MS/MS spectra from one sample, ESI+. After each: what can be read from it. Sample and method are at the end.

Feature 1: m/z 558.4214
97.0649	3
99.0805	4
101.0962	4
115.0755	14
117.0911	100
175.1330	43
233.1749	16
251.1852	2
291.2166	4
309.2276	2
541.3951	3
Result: [M+NH4]+ of C27H56O10; best candidate, uncertain: PPG (9), CC(O)COC(C)COC(C)COC(C)COC(C)COC(C)COC(C)COC(C)COC(C)CO. Likely class: Organooxygen compounds. tR 517 s.
Peaks:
99.0805 = C6H11O+
101.0962 = C6H13O+
115.0755 = C6H11O2+
117.0911 = C6H13O2+
175.1330 = C9H19O3+
233.1749 = C12H25O4+
Structure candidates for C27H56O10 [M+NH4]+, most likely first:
PPG (9), CC(O)COC(C)COC(C)COC(C)COC(C)COC(C)COC(C)COC(C)COC(C)CO (0.67)
other (0.33)

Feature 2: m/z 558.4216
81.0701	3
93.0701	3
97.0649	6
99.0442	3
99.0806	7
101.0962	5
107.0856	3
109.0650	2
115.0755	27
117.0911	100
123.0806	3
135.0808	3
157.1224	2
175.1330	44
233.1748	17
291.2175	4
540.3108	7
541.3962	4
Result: [M+NH4]+ of C27H56O10; best candidate, uncertain: PPG (9), CC(O)COC(C)COC(C)COC(C)COC(C)COC(C)COC(C)COC(C)COC(C)CO. tR 523 s.
Peaks:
97.0649 = C6H9O+
99.0806 = C6H11O+
101.0962 = C6H13O+
115.0755 = C6H11O2+
117.0911 = C6H13O2+
175.1330 = C9H19O3+
233.1748 = C12H25O4+
Structure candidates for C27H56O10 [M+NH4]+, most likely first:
PPG (9), CC(O)COC(C)COC(C)COC(C)COC(C)COC(C)COC(C)COC(C)COC(C)CO (0.66)
other (0.34)

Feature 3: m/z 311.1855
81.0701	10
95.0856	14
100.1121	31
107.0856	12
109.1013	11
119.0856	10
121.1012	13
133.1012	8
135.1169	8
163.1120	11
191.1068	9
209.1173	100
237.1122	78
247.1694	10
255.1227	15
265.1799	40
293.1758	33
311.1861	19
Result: C17H27O5+; most likely C17H26O5 as [M+H]+. No structure assigned. tR 523 s.
Peaks:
81.0701 = C6H9+
95.0856 = C7H11+
107.0856 = C8H11+
109.1013 = C8H13+
119.0856 = C9H11+ (C8H16O5 lost)
121.1012 = C9H13+ (C8H14O5 lost)
133.1012 = C10H13+ (C7H14O5 lost)
135.1169 = C10H15+ (C7H12O5 lost)
163.1120 = C11H15O+ (C6H12O4 lost)
191.1068 = C12H15O2+ (C5H12O3 lost)
209.1173 = C12H17O3+ (C5H10O2 lost)
237.1122 = C13H17O4+ (C4H10O lost)
247.1694 = C16H23O2+ (CH2O2 + H2O lost)
255.1227 = C13H19O5+ (C4H8 lost)
265.1799 = C16H25O3+ (CH2O2 lost)
293.1758 = C17H25O4+ (H2O lost)
311.1861 = precursor

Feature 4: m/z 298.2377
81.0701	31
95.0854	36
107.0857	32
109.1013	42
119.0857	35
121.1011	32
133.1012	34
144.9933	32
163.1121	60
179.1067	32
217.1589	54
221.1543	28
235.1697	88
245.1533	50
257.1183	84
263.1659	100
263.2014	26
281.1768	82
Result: C17H32NO3+; most likely C17H28O3 as [M+NH4]+. No structure assigned. tR 538 s.
Peaks:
81.0701 = C6H9+
95.0854 = C7H11+
107.0857 = C8H11+ (C9H21NO3 lost)
109.1013 = C8H13+ (C9H19NO3 lost)
119.0857 = C9H11+ (C8H21NO3 lost)
121.1011 = C9H13+ (C8H19NO3 lost)
133.1012 = C10H13+ (C7H19NO3 lost)
163.1121 = C11H15O+ (C6H17NO2 lost)
217.1589 = C15H21O+ (C2H11NO2 lost)
221.1543 = C14H21O2+ (C3H11NO lost)
235.1697 = C15H23O2+ (C2H9NO lost)
263.2014 = C17H27O2+ (H2O + NH3 lost)

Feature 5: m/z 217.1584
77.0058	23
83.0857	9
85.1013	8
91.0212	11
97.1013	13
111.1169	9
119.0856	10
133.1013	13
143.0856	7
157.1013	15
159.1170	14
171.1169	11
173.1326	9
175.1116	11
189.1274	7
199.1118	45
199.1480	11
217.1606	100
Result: Precursor loses H2O to 199.1480, C2H4 to 189.1274, C3H6 to 175.1116, C2H6O to 171.1169. By mass alone: 173.1326 C13H17+, 171.1169 C13H15+, 159.1170 C12H15+, 157.1013 C12H13+, 143.0856 C11H11+, 133.1013 C10H13+, 119.0856 C9H11+, 111.1169 C8H15+, 97.1013 C7H13+, 85.1013 C6H13+, 83.0857 C6H11+. No formula scored well. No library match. tR 538 s.

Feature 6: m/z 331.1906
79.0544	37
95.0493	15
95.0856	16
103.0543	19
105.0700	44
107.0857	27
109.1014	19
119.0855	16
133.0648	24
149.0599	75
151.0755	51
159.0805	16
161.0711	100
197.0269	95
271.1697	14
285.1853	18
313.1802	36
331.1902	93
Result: Ion formula C20H27O4+; adduct and structure open. tR 543 s.
Peaks:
79.0544 = C6H7+
95.0493 = C6H7O+
95.0856 = C7H11+
103.0543 = C8H7+
105.0700 = C8H9+
107.0857 = C8H11+
109.1014 = C8H13+
119.0855 = C9H11+
133.0648 = C9H9O+ (C11H18O3 lost)
149.0599 = C9H9O2+ (C11H18O2 lost)
151.0755 = C9H11O2+ (C11H16O2 lost)
159.0805 = C11H11O+ (C9H16O3 lost)
271.1697 = C18H23O2+ (C2H4O2 lost)
285.1853 = C19H25O2+ (CH2O2 lost)
313.1802 = C20H25O3+ (H2O lost)
331.1902 = precursor

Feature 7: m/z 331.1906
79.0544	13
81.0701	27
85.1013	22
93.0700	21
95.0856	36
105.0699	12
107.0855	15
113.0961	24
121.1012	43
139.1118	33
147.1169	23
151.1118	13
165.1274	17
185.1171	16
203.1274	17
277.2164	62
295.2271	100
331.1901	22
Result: Ion formula C20H27O4+; adduct and structure open. tR 549 s.
Peaks:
79.0544 = C6H7+
81.0701 = C6H9+
85.1013 = C6H13+
93.0700 = C7H9+
95.0856 = C7H11+
105.0699 = C8H9+
107.0855 = C8H11+
113.0961 = C7H13O+
121.1012 = C9H13+
139.1118 = C9H15O+ (C11H12O3 lost)
147.1169 = C11H15+ (C9H12O4 lost)
151.1118 = C10H15O+ (C10H12O3 lost)
165.1274 = C11H17O+ (C9H10O3 lost)
185.1171 = C10H17O3+ (C10H10O lost)
203.1274 = C10H19O4+ (C10H8 lost)
331.1901 = precursor

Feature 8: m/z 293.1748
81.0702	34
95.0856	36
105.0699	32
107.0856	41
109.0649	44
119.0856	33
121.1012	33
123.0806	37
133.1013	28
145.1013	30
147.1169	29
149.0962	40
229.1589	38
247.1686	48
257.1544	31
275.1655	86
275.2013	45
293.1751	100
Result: Ion formula C17H25O4+; adduct and structure open. A better scan would help confirm this. tR 553 s.
Peaks:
81.0702 = C6H9+
95.0856 = C7H11+ (C10H14O4 lost)
105.0699 = C8H9+ (C9H16O4 lost)
107.0856 = C8H11+ (C9H14O4 lost)
109.0649 = C7H9O+ (C10H16O3 lost)
119.0856 = C9H11+ (C8H14O4 lost)
121.1012 = C9H13+ (C8H12O4 lost)
123.0806 = C8H11O+ (C9H14O3 lost)
133.1013 = C10H13+ (C7H12O4 lost)
145.1013 = C11H13+ (C6H12O4 lost)
147.1169 = C11H15+ (C6H10O4 lost)
149.0962 = C10H13O+ (C7H12O3 lost)
229.1589 = C16H21O+ (CH2O2 + H2O lost)
247.1686 = C16H23O2+ (CH2O2 lost)
257.1544 = C17H21O2+ (2 H2O lost)
293.1751 = precursor

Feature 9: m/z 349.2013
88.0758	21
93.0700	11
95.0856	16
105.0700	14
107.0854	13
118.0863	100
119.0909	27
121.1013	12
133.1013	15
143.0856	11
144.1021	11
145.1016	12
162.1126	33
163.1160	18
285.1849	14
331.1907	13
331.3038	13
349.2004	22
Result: C20H29O5+; most likely C20H28O5 as [M+H]+. No structure assigned. tR 555 s.

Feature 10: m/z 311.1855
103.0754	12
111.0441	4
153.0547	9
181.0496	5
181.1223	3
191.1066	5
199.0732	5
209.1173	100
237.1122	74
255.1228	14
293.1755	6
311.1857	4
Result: C17H27O5+; most likely C17H26O5 as [M+H]+. No structure assigned. tR 561 s.
Peaks:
103.0754 = C5H11O2+
111.0441 = C6H7O2+
153.0547 = C8H9O3+ (C9H18O2 lost)
181.0496 = C9H9O4+ (C8H18O lost)
191.1066 = C12H15O2+ (C5H12O3 lost)
209.1173 = C12H17O3+ (C5H10O2 lost)
237.1122 = C13H17O4+ (C4H10O lost)
255.1228 = C13H19O5+ (C4H8 lost)
293.1755 = C17H25O4+ (H2O lost)
311.1857 = precursor

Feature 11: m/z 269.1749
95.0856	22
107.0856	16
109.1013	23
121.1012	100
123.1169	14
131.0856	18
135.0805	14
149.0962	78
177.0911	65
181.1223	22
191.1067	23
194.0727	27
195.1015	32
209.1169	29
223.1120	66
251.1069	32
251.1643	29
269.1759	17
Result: C15H25O4+; most likely C15H24O4 as [M+H]+. No structure assigned. tR 568 s.
Peaks:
95.0856 = C7H11+ (C8H14O4 lost)
107.0856 = C8H11+ (C7H14O4 lost)
109.1013 = C8H13+ (C7H12O4 lost)
121.1012 = C9H13+ (C6H12O4 lost)
123.1169 = C9H15+ (C6H10O4 lost)
131.0856 = C10H11+ (C5H14O4 lost)
135.0805 = C9H11O+ (C6H14O3 lost)
149.0962 = C10H13O+ (C5H12O3 lost)
181.1223 = C11H17O2+ (C4H8O2 lost)
191.1067 = C12H15O2+ (C3H10O2 lost)
195.1015 = C11H15O3+ (C4H10O lost)
209.1169 = C12H17O3+ (C3H8O lost)
251.1643 = C15H23O3+ (H2O lost)
269.1759 = precursor

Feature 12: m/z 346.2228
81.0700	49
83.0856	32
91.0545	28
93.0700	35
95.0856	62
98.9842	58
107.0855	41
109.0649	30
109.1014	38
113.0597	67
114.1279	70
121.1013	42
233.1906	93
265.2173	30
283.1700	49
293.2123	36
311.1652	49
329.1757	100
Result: Ion formula C17H32NO6+; adduct and structure open. A better scan would help confirm this. tR 570 s.
Peaks:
81.0700 = C6H9+
83.0856 = C6H11+
91.0545 = C7H7+
93.0700 = C7H9+
95.0856 = C7H11+
107.0855 = C8H11+
109.0649 = C7H9O+
109.1014 = C8H13+
113.0597 = C6H9O2+
121.1013 = C9H13+
233.1906 = C16H25O+ (CH7NO5 lost)

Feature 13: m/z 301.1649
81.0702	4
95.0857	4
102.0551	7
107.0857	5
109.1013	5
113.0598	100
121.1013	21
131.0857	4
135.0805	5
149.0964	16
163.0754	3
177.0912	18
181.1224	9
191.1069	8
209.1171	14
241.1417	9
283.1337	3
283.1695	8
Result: C15H25O6+; most likely C15H24O6 as [M+H]+. No structure assigned. A better scan would help confirm this. tR 571 s.
Peaks:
81.0702 = C6H9+
95.0857 = C7H11+
107.0857 = C8H11+ (C7H14O6 lost)
109.1013 = C8H13+ (C7H12O6 lost)
113.0598 = C6H9O2+ (C9H16O4 lost)
121.1013 = C9H13+ (C6H12O6 lost)
131.0857 = C10H11+ (C5H14O6 lost)
135.0805 = C9H11O+ (C6H14O5 lost)
149.0964 = C10H13O+ (C5H12O5 lost)
181.1224 = C11H17O2+ (C4H8O4 lost)
191.1069 = C12H15O2+ (C3H10O4 lost)
209.1171 = C12H17O3+ (C3H8O3 lost)

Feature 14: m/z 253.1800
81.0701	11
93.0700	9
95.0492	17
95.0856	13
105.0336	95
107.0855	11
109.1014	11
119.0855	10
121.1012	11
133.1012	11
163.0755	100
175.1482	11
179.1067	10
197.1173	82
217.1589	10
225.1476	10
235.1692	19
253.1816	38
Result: C15H25O3+; most likely C15H24O3 as [M+H]+. No structure assigned. tR 576 s.
Peaks:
81.0701 = C6H9+ (C9H16O3 lost)
93.0700 = C7H9+ (C8H16O3 lost)
95.0492 = C6H7O+ (C9H18O2 lost)
95.0856 = C7H11+ (C8H14O3 lost)
105.0336 = C7H5O+ (C8H20O2 lost)
107.0855 = C8H11+ (C7H14O3 lost)
109.1014 = C8H13+ (C7H12O3 lost)
119.0855 = C9H11+ (C6H14O3 lost)
121.1012 = C9H13+ (C6H12O3 lost)
133.1012 = C10H13+ (C5H12O3 lost)
175.1482 = C13H19+ (C2H6O3 lost)
179.1067 = C11H15O2+ (C4H10O lost)
197.1173 = C11H17O3+ (C4H8 lost)
217.1589 = C15H21O+ (2 H2O lost)
235.1692 = C15H23O2+ (H2O lost)
253.1816 = precursor

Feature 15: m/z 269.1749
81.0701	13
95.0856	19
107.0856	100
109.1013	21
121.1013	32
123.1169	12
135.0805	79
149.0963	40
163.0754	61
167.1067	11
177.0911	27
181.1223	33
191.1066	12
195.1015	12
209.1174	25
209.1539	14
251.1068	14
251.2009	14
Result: C15H25O4+; most likely C15H24O4 as [M+H]+. No structure assigned. tR 578 s.
Peaks:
81.0701 = C6H9+ (C9H16O4 lost)
95.0856 = C7H11+ (C8H14O4 lost)
107.0856 = C8H11+ (C7H14O4 lost)
109.1013 = C8H13+ (C7H12O4 lost)
121.1013 = C9H13+ (C6H12O4 lost)
123.1169 = C9H15+ (C6H10O4 lost)
135.0805 = C9H11O+ (C6H14O3 lost)
149.0963 = C10H13O+ (C5H12O3 lost)
167.1067 = C10H15O2+ (C5H10O2 lost)
181.1223 = C11H17O2+ (C4H8O2 lost)
191.1066 = C12H15O2+ (C3H10O2 lost)
195.1015 = C11H15O3+ (C4H10O lost)
209.1174 = C12H17O3+ (C3H8O lost)
209.1539 = C13H21O2+ (C2H4O2 lost)

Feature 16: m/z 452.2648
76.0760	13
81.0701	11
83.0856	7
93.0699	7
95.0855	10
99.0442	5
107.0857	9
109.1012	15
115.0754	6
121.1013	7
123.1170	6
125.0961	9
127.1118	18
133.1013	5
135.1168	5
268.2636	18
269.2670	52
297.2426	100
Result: By mass alone: 135.1168 C10H15+, 133.1013 C10H13+, 127.1118 C8H15O+, 125.0961 C8H13O+, 123.1170 C9H15+, 121.1013 C9H13+, 115.0754 C6H11O2+, 109.1012 C8H13+, 107.0857 C8H11+, 95.0855 C7H11+, 93.0699 C7H9+, 83.0856 C6H11+, 81.0701 C6H9+, 76.0760 C3H10NO+. No formula scored well. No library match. tR 579 s.

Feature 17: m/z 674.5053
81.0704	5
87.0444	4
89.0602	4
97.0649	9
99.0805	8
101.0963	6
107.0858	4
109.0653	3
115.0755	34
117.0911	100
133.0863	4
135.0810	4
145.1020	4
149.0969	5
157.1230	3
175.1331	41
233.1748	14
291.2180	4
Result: [M+NH4]+ of C33H68O12; best candidate, uncertain: PPG (11), CC(O)COC(C)COC(C)COC(C)COC(C)COC(C)COC(C)COC(C)COC(C)COC(C)COC(C)CO. Likely class: Organooxygen compounds. tR 585 s.
Peaks:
81.0704 = C6H9+
97.0649 = C6H9O+
99.0805 = C6H11O+
101.0963 = C6H13O+
115.0755 = C6H11O2+
117.0911 = C6H13O2+
149.0969 = C10H13O+
175.1331 = C9H19O3+
233.1748 = C12H25O4+
Structure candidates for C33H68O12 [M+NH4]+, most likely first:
PPG (11), CC(O)COC(C)COC(C)COC(C)COC(C)COC(C)COC(C)COC(C)COC(C)COC(C)COC(C)CO (0.69)
other (0.31)

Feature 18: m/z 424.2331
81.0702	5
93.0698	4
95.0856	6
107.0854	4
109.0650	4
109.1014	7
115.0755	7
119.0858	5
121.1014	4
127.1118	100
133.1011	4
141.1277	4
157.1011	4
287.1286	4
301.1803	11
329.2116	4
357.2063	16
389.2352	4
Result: C22H34NO7+; most likely C22H30O7 as [M+NH4]+. No structure assigned. A better scan would help confirm this. tR 590 s.
Peaks:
81.0702 = C6H9+
93.0698 = C7H9+
95.0856 = C7H11+
107.0854 = C8H11+
109.1014 = C8H13+
115.0755 = C6H11O2+
119.0858 = C9H11+
121.1014 = C9H13+
127.1118 = C8H15O+
133.1011 = C10H13+
141.1277 = C9H17O+
301.1803 = C19H25O3+ (C3H9NO4 lost)
329.2116 = C21H29O3+ (CH5NO4 lost)

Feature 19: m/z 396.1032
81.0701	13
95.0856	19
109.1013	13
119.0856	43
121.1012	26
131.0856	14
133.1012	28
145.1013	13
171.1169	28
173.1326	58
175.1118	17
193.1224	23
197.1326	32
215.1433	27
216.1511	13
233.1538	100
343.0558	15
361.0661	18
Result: Precursor loses H2O + NH3 to 361.0661. By mass alone: 173.1326 C13H17+, 171.1169 C13H15+, 145.1013 C11H13+, 133.1012 C10H13+, 131.0856 C10H11+, 121.1012 C9H13+, 119.0856 C9H11+, 109.1013 C8H13+, 95.0856 C7H11+, 81.0701 C6H9+. Tentative formulas, best first: C19H23ClNO4S+ (score 0.18, explains 100%). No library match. tR 592 s.

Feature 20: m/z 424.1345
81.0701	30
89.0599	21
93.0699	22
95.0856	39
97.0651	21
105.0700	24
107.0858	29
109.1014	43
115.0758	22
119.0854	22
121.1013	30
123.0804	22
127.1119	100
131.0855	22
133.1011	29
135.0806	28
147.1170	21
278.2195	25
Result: By mass alone: 147.1170 C11H15+, 135.0806 C9H11O+, 133.1011 C10H13+, 131.0855 C10H11+, 127.1119 C8H15O+, 123.0804 C8H11O+, 121.1013 C9H13+, 119.0854 C9H11+, 115.0758 C6H11O2+, 109.1014 C8H13+, 107.0858 C8H11+, 105.0700 C8H9+, 97.0651 C6H9O+, 95.0856 C7H11+, 93.0699 C7H9+, 89.0599 C4H9O2+, 81.0701 C6H9+. Often a marker: 89.0599 (polyethylene glycol unit); isomers are possible. Tentative formulas, best first: C30H18NO2+ (score 0.17, explains 95%). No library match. tR 592 s.

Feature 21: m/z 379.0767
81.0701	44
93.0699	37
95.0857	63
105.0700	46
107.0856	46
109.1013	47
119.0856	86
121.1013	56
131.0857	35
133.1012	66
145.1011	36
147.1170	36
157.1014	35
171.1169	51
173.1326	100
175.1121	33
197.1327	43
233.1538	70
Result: By mass alone: 173.1326 C13H17+, 171.1169 C13H15+, 157.1014 C12H13+, 147.1170 C11H15+, 145.1011 C11H13+, 133.1012 C10H13+, 131.0857 C10H11+, 121.1013 C9H13+, 119.0856 C9H11+, 109.1013 C8H13+, 107.0856 C8H11+, 105.0700 C8H9+, 95.0857 C7H11+, 93.0699 C7H9+, 81.0701 C6H9+. No formula scored well. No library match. tR 593 s.

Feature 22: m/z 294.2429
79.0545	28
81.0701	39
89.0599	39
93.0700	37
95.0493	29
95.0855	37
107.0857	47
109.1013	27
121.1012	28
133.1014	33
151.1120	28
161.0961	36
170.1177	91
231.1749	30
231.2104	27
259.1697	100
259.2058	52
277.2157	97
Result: Ion formula C18H32NO2+; adduct and structure open. tR 612 s.
Peaks:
79.0545 = C6H7+
81.0701 = C6H9+
93.0700 = C7H9+
95.0493 = C6H7O+ (C12H25NO lost)
95.0855 = C7H11+ (C11H21NO2 lost)
107.0857 = C8H11+ (C10H21NO2 lost)
109.1013 = C8H13+ (C10H19NO2 lost)
121.1012 = C9H13+ (C9H19NO2 lost)
133.1014 = C10H13+ (C8H19NO2 lost)
151.1120 = C10H15O+ (C8H17NO lost)
161.0961 = C11H13O+ (C7H19NO lost)
170.1177 = C9H16NO2+ (C9H16 lost)
231.1749 = C16H23O+ (C2H9NO lost)
231.2104 = C17H27+ (CH5NO2 lost)
259.2058 = C18H27O+ (H2O + NH3 lost)
277.2157 = C18H29O2+ (NH3 lost)

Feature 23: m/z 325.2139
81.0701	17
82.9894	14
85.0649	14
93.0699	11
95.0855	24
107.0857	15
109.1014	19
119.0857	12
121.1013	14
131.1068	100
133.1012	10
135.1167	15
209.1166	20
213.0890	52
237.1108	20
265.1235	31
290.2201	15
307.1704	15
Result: By mass alone: 135.1167 C10H15+, 133.1012 C10H13+, 131.1068 C7H15O2+, 121.1013 C9H13+, 119.0857 C9H11+, 109.1014 C8H13+, 107.0857 C8H11+, 95.0855 C7H11+, 93.0699 C7H9+, 85.0649 C5H9O+, 81.0701 C6H9+. No formula scored well. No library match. tR 615 s.

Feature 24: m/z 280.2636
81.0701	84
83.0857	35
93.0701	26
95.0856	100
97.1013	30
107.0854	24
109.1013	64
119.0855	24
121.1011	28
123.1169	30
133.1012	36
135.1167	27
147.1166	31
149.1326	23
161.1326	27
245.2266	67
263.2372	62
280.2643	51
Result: Likely the lipid FA 18:2 amide (C18H33NO, [M+H]+). tR 617 s.
Peaks:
81.0701 = C6H9+ (C12H25NO lost)
83.0857 = C6H11+ (C12H23NO lost)
93.0701 = C7H9+ (C11H25NO lost)
95.0856 = C7H11+ (C11H23NO lost)
97.1013 = C7H13+ (C11H21NO lost)
107.0854 = C8H11+ (C10H23NO lost)
109.1013 = C8H13+ (C10H21NO lost)
119.0855 = C9H11+ (C9H23NO lost)
121.1011 = C9H13+ (C9H21NO lost)
123.1169 = C9H15+ (C9H19NO lost)
133.1012 = C10H13+ (C8H21NO lost)
135.1167 = C10H15+ (C8H19NO lost)
147.1166 = C11H15+ (C7H19NO lost)
149.1326 = C11H17+ (C7H17NO lost)
245.2266 = C18H29+ (H2O + NH3 lost)
263.2372 = C18H31O+ (NH3 lost)
280.2643 = precursor

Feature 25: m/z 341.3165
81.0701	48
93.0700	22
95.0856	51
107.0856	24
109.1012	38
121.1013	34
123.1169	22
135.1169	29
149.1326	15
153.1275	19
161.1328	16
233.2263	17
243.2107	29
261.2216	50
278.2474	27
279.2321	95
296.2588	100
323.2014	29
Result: Tentative composition C20H41N2O2+. This ion alone may not settle the call. tR 624 s.
Peaks:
81.0701 = C6H9+
93.0700 = C7H9+
95.0856 = C7H11+
107.0856 = C8H11+
109.1012 = C8H13+
121.1013 = C9H13+
123.1169 = C9H15+
135.1169 = C10H15+
149.1326 = C11H17+ (C9H24N2O2 lost)
153.1275 = C10H17O+ (C10H24N2O lost)
161.1328 = C12H17+ (C8H24N2O2 lost)
233.2263 = C17H29+ (C3H12N2O2 lost)
278.2474 = C18H32NO+ (C2H9NO lost)
296.2588 = C18H34NO2+ (C2H7N lost)

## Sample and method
Source given for the study: environmental samples
Acquired on: Q Exactive
Study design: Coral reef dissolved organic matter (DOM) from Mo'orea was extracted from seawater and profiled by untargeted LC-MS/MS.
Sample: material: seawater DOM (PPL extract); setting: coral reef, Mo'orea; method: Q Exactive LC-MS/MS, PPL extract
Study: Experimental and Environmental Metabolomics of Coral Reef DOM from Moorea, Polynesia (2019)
